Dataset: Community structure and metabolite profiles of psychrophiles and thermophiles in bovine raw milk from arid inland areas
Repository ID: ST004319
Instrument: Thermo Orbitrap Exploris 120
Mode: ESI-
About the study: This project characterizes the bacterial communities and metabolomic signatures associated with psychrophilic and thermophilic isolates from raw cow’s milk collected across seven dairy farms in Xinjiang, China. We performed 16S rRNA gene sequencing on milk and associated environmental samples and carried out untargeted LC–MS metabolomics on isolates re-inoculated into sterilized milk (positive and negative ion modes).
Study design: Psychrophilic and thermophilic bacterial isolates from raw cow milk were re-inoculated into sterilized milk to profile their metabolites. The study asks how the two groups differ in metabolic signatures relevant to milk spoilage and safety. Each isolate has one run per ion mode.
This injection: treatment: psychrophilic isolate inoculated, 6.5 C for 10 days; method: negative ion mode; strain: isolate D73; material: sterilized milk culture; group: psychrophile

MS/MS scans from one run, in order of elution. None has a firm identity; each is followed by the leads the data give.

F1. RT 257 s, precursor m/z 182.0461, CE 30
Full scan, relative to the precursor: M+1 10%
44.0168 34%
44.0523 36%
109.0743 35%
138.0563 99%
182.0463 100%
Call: C8H8NO4-; most likely C8H9NO4 as [M-H]-. No structure assigned.

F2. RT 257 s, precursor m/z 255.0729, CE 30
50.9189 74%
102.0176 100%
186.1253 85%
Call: Tentative composition C8H15O9-. Another ion of the same compound would help confirm this.

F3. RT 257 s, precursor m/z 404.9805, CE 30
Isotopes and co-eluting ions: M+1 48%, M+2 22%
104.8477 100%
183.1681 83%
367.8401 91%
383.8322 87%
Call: Likely inorganic or metal-containing ion.
